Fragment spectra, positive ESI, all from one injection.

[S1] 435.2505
  338.276,279
  337.273,954 "C21H37O3+ loss of H3PO4"
  263.237,539 "C18H31O+ loss of C3H9O6P"
  245.226,236 "C18H29+ loss of C3H11O7P"
  155.010,999 "C3H8O5P+"
  133.101,133 "C10H13+"
  123.117,180 "C9H15+"
  121.101,180 "C9H13+"
  109.101,338 "C8H13+"
  98.984,613 "H4O4P+"
  95.086,567 "C7H11+"
  93.070,155 "C7H9+"
  83.086,146 "C6H11+"
  81.070,536 "C6H9+"
Assignment: A weak lead: LPA 18:2, C21H39O7P, [M+H]+. Estimated probability 0.57. RT 313 s.

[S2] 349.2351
  349.235,999 "C19H34NaO4+ (precursor)"
  227.203,13
  195.122,117
  177.113,17
  151.098,25
  133.086,105
  109.102,8
  107.087,7
  107.071,22 "C4H11O3+"
  95.086,8
  90.064,7
  89.060,252
  85.101,42 "C6H13+"
  83.086,9
Assignment: Tentative composition C19H34NaO4+. Estimated probability 0.56. RT 320 s.

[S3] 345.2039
  345.204,999 "C19H30NaO4+ (precursor)"
  309.242,38
  295.230,25
  277.216,70 "C18H29O2+ loss of CHNaO2"
  173.119,36
  149.135,32
  121.102,28
  113.060,105 "C6H9O2+"
  109.102,35
  95.086,35 "C7H11+"
  93.071,29
  90.977,25
  83.086,27 "C6H11+"
  81.070,51 "C6H9+"
Assignment: [M+Na]+ of C19H30O4; a weak lead is Rapanone, CCCCCCCCCCCCCC1=C(O)C(=O)C=C(O)C1=O or something close to it. This scan alone may not settle the call. Estimated probability 0.54. RT 320 s.
Structure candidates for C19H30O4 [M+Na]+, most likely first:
  Rapanone, CCCCCCCCCCCCCC1=C(O)C(=O)C=C(O)C1=O (0.27)
  3-dodecyl-2-hydroxy-5-methoxycyclohexa-2,5-diene-1,4-dione, CCCCCCCCCCCCC1=C(O)C(=O)C=C(OC)C1=O (0.09)
  decylubiquinone, CCCCCCCCCCC1=C(C)C(=O)C(OC)=C(OC)C1=O (0.06)
  CC1(CCC(=O)O)C(=O)CCC2C1CCC1(C)C2CCC1(C)O (0.04)
  none of these (0.54)

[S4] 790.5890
  448.355,32
  447.346,122
  233.178,109
  198.977,63
  184.076,151 "C12H10NO+"
  175.133,371 "C9H19O3+"
  118.095,49
  117.091,999 "C6H13O2+"
  115.075,161 "C6H11O2+"
  101.097,25
  99.081,100
  95.087,27
  86.097,32
  81.071,26
Assignment: Likely CC(O)COC(C)COC(C)COC(C)COC(C)COC(C)COC(C)COC(C)COC(C)COC(C)COC(C)COC(C)COC(C)CO (C39H80O14, [M+NH4]+). Estimated probability 0.74. RT 304 s.
Structure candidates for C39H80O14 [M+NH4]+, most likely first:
  CC(O)COC(C)COC(C)COC(C)COC(C)COC(C)COC(C)COC(C)COC(C)COC(C)COC(C)COC(C)COC(C)CO (0.74)
  none of these (0.26)

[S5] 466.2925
  338.276,285
  337.273,999 "C21H37O3+ loss of CH8NO4P"
  263.237,39
  169.026,257 "C4H10O5P+"
  123.117,42 "C9H15+"
  121.101,42 "C9H13+"
  113.000,150 "CH6O4P+"
  109.101,83 "C8H13+"
  107.085,39
  97.101,47 "C7H13+"
  95.085,163 "C7H11+"
  93.070,46 "C7H9+"
  83.086,70 "C6H11+"
  81.070,163 "C6H9+"
Assignment: [M+NH4]+ of C22H41O7P; a weak lead is CCCCCC=CCC=CCCCCCCCC(=O)OCC(O)COP(=O)(O)OC or something close to it. Estimated probability 0.52. RT 317 s.
Structure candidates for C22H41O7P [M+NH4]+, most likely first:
  CCCCCC=CCC=CCCCCCCCC(=O)OCC(O)COP(=O)(O)OC (0.52)
  CCCCCC=CCC=CCCCCCCCC(=O)OC(CO)COP(=O)(O)OC (in silico) (0.04)
  none of these (0.44)

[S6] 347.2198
  347.219,999 "C19H32NaO4+ (precursor)"
  287.201,13 "C19H27O2+ loss of H5NaO2"
  265.140,14 "C13H22NaO4+ loss of C6H10"
  249.149,12 "C15H21O3+ loss of C4H11NaO"
  235.131,14 "C12H20NaO3+ loss of C7H12O"
  147.044,79 "C9H7O2+"
  109.102,7 "C8H13+"
  95.086,7 "C7H11+"
Assignment: Tentative composition C19H32NaO4+. This scan alone may not settle the call. Estimated probability 0.78. RT 313 s.

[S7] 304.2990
  304.299,999 "C21H38N+ (precursor)"
  273.189,27
  213.241,51
  212.237,242 "C14H30N+ loss of C7H8"
  151.098,13
  125.097,21
  119.087,24
  97.102,23 "C7H13+"
  95.086,13
  93.071,10
  92.058,37
  91.054,466 "C7H7+"
  89.060,15
  81.071,37 "C6H9+"
Assignment: Likely Benzododecinium, CCCCCCCCCCCC[N+](C)(C)Cc1ccccc1 or a close isomer (C21H38N, [M]+). Estimated probability 0.77. RT 316 s.
Structure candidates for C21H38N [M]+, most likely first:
  Benzododecinium, CCCCCCCCCCCC[N+](C)(C)Cc1ccccc1 (0.77)
  none of these (0.23)

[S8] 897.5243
  338.277,245
  337.273,999 "C21H37O3+"
  263.237,47 "C18H31O+"
  169.026,254 "C4H10O5P+"
  133.101,34
  123.117,41 "C9H15+"
  121.101,37
  113.000,135 "CH6O4P+"
  109.101,69 "C8H13+"
  97.101,37
  95.085,134 "C7H11+"
  93.070,40
  83.086,61 "C6H11+"
  81.070,138 "C6H9+"
Assignment: Ion C44H83O14P2+, likely [2M+H]+ of C22H41O7P; structure open. Another ion of the same compound would help confirm this. Estimated probability 0.78. RT 317 s.

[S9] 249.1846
  249.185,999 "C16H25O2+ (precursor)"
  194.126,112
  193.122,671 "C12H17O2+ (*c1cc(C(C)=O)cc(C(C)(C)C)c1O)"
  137.060,89 "C8H9O2+ loss of C8H16"
  133.065,41 "C9H9O+ loss of C7H16O"
  125.090,24
  124.087,32
Assignment: Likely 3',5'-Bis(tert-butyl)-4'-hydroxyacetophenone, CC(=O)c1cc(C(C)(C)C)c(O)c(C(C)(C)C)c1 (C16H24O2, [M+H]+). Estimated probability 0.86. RT 313 s.
Structure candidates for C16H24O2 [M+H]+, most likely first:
  3',5'-Bis(tert-butyl)-4'-hydroxyacetophenone, CC(=O)c1cc(C(C)(C)C)c(O)c(C(C)(C)C)c1 (0.86)
  1-(3,5-dibutyl-4-hydroxyphenyl)ethanone, CCCCc1cc(C(C)=O)cc(CCCC)c1O (0.04)
  none of these (0.10)

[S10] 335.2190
  335.219,999 "C18H32NaO4+ (precursor)"
  137.096,181 "C9H13O+ loss of C9H19NaO3"
  133.101,63 "C10H13+"
  121.101,67 "C9H13+"
  109.101,123 "C8H13+"
  107.085,83 "C8H11+"
  105.070,59 "C8H9+"
  97.101,81 "C7H13+"
  95.086,270 "C7H11+"
  93.070,95 "C7H9+"
  91.054,57 "C7H7+"
  83.086,86 "C6H11+"
  81.070,298 "C6H9+"
  79.054,60 "C6H7+"
Assignment: Ion C18H32NaO4+, likely [M+Na]+ of C18H32O4; structure open. Estimated probability 0.90. RT 302 s.

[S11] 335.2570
  335.257,999 "C19H36NaO3+ (precursor)"
  149.132,116 "C11H17+ loss of C8H19NaO3"
  135.117,211 "C10H15+"
  123.117,131 "C9H15+"
  121.101,241 "C9H13+"
  119.086,113 "C9H11+"
  109.101,351 "C8H13+"
  107.085,261 "C8H11+"
  105.070,130 "C8H9+"
  95.086,653 "C7H11+"
  93.070,383 "C7H9+"
  91.054,126 "C7H7+"
  81.070,704 "C6H9+"
  79.054,256 "C6H7+"
Assignment: Tentative composition C19H36NaO3+. Another ion of the same compound would help confirm this. Estimated probability 0.77. RT 305 s.

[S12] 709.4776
  709.478,236 "C38H71NaO8P+ (precursor)"
  599.502,499 "C37H68NaO4+ loss of CH3O4P"
  598.488,370
  597.485,673
  576.507,76
  575.502,163
  134.982,999 "CH5NaO4P+"
  123.117,75 "C9H15+"
  121.101,80 "C9H13+"
  109.101,156 "C8H13+"
  95.085,296 "C7H11+"
  93.070,90 "C7H9+"
  83.086,72 "C6H11+"
  81.070,292 "C6H9+"
Assignment: Ion C38H71NaO8P+, likely [M+Na]+ of C38H71O8P; structure open. Estimated probability 0.94. RT 320 s.
Structure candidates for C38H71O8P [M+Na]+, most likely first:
  CCCCCC=CCC=CCCCCCCCC(=O)OC(COC(=O)CCCCCCCCCCCCCCC)COP(=O)(O)OC (0.30)
  CCCC=CCC=CCCCCCCCC(=O)OC(COC(=O)CCCCCCCCCCCCCCCCC)COP(=O)(O)OC (0.07)
  none of these (0.63)

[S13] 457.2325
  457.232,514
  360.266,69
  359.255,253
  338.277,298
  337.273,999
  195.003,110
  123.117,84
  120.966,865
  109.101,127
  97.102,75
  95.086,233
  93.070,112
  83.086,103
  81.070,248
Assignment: Ion formula C21H39NaO7P+; adduct and structure open. RT 311 s.

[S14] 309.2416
  309.242,668 "C19H33O3+ (precursor)"
  293.174,999
  277.216,483 "C18H29O2+ loss of CH4O"
  149.132,162 "C11H17+ loss of C8H16O3"
  135.117,207 "C10H15+ loss of C9H18O3"
  121.101,280 "C9H13+ loss of C10H20O3"
  109.101,270 "C8H13+"
  107.085,274 "C8H11+"
  97.065,218 "C6H9O+"
  95.085,432 "C7H11+"
  93.070,422 "C7H9+"
  83.086,220 "C6H11+"
  81.070,420 "C6H9+"
  79.054,206 "C6H7+"
Assignment: Ion formula C19H33O3+; adduct and structure open. Likely class: Fatty Acyls. Estimated probability 1.00. RT 316 s.

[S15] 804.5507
  804.551,165 "C44H80NNaO8P+ (precursor)"
  746.481,120
  745.478,200 "C41H71NaO8P+ loss of C3H9N"
  622.489,206
  621.485,383
  600.508,36
  599.503,76
  465.237,37
  146.982,999 "C2H5NaO4P+"
  109.101,46 "C8H13+"
  95.086,108 "C7H11+"
  93.070,38
  86.097,408 "C5H12N+"
  81.070,136 "C6H9+"
Assignment: A weak lead: PC 36:4, C44H80NO8P, [M+Na]+. Estimated probability 0.60. RT 308 s.

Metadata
Sample origin: Zea mays with Bacillus subtilis
Acquired on: Q-Exactive
Preparation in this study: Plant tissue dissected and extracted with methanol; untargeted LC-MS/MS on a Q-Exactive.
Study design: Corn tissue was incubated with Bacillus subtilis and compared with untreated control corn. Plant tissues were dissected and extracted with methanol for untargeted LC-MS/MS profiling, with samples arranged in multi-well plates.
Treatment: Bacillus subtilis inoculation
Extract: methanol
Material: corn plant tissue
Project: Corn-Bacillus Interaction V
